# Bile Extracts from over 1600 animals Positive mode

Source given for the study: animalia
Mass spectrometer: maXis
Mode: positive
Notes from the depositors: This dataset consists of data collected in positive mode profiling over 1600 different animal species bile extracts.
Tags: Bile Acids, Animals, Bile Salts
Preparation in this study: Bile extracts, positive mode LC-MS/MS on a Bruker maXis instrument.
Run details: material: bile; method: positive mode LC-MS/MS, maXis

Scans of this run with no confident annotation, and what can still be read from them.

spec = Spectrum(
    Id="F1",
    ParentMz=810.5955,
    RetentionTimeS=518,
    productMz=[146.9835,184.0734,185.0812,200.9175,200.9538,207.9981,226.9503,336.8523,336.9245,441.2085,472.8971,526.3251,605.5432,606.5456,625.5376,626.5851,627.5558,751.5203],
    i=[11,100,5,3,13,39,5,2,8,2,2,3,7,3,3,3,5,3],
    label=["C4H4O4P+","","C9H13O4+","","","C5H7NO6P+","","","","","","","","","","","",""]
)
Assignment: Ion C46H85NO8P+, likely [M+H]+ of C46H84NO8P; structure open. Likely class: Glycerophospholipids. Estimated probability 0.87.

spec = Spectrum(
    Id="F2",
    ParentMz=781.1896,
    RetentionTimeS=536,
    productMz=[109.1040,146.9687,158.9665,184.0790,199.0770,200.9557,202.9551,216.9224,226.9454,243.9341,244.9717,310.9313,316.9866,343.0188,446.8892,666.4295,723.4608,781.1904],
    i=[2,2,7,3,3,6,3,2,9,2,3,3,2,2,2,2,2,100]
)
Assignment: Reads as siloxane background ion. This scan alone may not settle the call. Estimated probability 0.93.

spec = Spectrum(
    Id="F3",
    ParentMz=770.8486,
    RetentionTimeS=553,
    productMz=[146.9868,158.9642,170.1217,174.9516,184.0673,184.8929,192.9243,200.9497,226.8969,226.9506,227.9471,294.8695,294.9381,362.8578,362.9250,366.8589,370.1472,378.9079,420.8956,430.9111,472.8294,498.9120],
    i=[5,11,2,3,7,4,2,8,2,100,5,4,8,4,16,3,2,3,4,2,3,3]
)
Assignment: Probably not a sample metabolite as such: salt cluster ion, C11H7O18F6Na10+. This scan alone may not settle the call. Estimated probability 0.88.

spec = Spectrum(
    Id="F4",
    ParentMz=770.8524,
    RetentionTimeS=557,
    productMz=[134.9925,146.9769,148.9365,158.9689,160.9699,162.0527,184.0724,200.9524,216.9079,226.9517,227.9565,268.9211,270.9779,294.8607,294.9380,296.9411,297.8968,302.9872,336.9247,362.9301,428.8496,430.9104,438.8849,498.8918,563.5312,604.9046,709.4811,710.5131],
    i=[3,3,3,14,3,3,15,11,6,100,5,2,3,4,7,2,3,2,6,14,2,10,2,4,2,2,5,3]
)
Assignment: Probably not a sample metabolite as such: salt cluster ion, C11H7O18F6Na10+. Estimated probability 0.90.

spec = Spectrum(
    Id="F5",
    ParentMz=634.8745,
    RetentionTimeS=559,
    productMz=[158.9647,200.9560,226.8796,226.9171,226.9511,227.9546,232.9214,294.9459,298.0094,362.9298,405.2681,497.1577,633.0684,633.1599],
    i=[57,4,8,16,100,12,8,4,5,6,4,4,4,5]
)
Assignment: Reads as inorganic or metal-containing ion. Estimated probability 0.80.

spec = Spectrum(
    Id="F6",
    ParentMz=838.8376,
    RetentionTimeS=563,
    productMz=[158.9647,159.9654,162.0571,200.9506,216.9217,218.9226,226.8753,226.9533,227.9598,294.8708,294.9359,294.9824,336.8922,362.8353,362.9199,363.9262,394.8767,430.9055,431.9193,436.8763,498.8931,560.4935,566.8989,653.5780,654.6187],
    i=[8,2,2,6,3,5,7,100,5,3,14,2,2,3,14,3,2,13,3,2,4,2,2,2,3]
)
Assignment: Probably not a sample metabolite as such: salt cluster ion, C12H8O20F6Na11+. Estimated probability 0.89.

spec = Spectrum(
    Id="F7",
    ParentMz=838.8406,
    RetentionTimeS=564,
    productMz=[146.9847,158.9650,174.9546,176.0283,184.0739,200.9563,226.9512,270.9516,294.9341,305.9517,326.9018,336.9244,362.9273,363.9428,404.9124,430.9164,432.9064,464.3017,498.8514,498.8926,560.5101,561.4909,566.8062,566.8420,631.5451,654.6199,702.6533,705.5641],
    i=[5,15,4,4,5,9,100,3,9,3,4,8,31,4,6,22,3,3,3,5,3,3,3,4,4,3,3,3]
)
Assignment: Probably not a sample metabolite as such: salt cluster ion, C12H8O20F6Na11+. Estimated probability 0.89.

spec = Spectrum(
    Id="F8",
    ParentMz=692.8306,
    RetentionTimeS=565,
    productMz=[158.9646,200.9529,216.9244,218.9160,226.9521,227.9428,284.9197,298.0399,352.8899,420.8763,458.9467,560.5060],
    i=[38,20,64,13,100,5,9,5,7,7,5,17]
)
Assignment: Reads as inorganic or metal-containing ion. Estimated probability 0.80.

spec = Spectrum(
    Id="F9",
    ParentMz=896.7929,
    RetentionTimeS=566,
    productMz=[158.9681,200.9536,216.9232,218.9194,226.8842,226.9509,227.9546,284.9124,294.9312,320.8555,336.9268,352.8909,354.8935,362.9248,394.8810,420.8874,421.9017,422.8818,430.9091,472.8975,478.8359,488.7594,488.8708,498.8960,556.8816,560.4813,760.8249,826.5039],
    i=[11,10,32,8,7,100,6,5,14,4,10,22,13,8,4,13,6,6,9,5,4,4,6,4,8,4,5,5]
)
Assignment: Probably not a sample metabolite as such: salt cluster ion, C12H12O24ClNa14+. This scan alone may not settle the call. Estimated probability 0.84.

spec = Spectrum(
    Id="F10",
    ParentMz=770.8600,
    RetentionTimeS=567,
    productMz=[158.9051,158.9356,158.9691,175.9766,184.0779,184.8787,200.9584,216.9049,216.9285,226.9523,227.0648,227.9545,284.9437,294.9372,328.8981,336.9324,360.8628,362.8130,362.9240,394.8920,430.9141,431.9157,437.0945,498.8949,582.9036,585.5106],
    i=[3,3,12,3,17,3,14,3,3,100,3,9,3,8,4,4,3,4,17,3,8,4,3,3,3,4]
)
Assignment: Probably not a sample metabolite as such: salt cluster ion, C11H7O18F6Na10+. This scan alone may not settle the call. Estimated probability 0.86.

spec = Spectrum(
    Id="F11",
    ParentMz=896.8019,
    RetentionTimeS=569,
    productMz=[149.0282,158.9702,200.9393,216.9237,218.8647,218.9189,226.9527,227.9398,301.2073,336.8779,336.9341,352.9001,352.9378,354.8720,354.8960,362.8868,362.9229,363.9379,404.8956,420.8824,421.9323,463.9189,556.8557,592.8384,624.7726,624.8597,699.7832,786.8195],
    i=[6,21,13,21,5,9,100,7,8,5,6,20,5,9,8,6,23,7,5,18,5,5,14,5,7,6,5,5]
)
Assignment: Probably not a sample metabolite as such: salt cluster ion, C12H12O24ClNa14+. This scan alone may not settle the call. Estimated probability 0.74.

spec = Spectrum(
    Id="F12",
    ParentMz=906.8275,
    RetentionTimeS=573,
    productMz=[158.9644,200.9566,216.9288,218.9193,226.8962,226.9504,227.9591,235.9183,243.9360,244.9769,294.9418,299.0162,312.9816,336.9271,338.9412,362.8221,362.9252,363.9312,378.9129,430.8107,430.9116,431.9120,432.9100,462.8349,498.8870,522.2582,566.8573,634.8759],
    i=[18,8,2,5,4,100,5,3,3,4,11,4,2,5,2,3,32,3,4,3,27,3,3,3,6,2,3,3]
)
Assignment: Probably not a sample metabolite as such: salt cluster ion, C13H13O26Na14+. This scan alone may not settle the call. Estimated probability 0.88.

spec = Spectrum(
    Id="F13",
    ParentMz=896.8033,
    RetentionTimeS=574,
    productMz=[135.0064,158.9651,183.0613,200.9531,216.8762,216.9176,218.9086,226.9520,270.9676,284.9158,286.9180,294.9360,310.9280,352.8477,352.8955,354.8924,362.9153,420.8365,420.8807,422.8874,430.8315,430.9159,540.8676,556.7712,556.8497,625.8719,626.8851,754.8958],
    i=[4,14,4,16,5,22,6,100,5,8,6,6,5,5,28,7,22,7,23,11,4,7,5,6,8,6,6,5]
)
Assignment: Probably not a sample metabolite as such: salt cluster ion, C12H12O24ClNa14+. This scan alone may not settle the call. Estimated probability 0.74.

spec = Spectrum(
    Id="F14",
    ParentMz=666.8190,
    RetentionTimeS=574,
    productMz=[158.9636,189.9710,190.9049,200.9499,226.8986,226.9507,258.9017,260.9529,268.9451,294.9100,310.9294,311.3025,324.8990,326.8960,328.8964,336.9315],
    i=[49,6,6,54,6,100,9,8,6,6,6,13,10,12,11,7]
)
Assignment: Reads as inorganic or metal-containing ion. Estimated probability 0.80.

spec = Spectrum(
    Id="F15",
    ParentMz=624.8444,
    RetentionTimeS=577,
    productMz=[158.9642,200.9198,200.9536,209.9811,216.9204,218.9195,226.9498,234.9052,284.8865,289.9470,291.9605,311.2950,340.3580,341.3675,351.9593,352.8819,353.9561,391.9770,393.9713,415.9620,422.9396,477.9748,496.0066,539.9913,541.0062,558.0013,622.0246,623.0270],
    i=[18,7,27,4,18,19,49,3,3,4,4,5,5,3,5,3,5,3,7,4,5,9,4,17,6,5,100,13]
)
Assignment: Reads as inorganic or metal-containing ion. This scan alone may not settle the call. Estimated probability 0.74.

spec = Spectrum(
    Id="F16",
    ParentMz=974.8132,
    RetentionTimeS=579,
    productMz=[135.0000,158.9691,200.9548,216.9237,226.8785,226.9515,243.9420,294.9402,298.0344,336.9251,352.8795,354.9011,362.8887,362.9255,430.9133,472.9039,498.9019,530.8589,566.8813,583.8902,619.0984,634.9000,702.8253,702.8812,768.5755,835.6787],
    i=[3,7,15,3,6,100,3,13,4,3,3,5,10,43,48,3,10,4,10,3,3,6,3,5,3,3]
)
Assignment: Best ion formula, uncertain: C63H108NO6+. This scan alone may not settle the call. Much of the strong signal is not assigned to this ion.

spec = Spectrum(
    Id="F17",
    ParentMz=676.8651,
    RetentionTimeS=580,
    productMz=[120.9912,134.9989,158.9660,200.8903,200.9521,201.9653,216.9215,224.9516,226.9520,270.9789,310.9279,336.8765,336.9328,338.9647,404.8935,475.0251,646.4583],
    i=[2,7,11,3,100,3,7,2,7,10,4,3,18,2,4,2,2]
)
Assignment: Reads as inorganic or metal-containing ion. Estimated probability 0.80.

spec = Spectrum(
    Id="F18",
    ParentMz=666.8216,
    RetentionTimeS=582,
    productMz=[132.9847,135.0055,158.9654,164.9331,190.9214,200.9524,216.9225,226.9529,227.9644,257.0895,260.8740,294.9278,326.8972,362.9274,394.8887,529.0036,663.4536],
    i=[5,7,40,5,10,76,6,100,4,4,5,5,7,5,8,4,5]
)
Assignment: Reads as inorganic or metal-containing ion. Estimated probability 0.80.

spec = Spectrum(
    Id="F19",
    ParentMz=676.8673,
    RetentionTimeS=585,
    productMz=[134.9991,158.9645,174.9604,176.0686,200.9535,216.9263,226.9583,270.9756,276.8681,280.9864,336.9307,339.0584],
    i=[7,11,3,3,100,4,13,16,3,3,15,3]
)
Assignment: Reads as inorganic or metal-containing ion. Estimated probability 0.80.
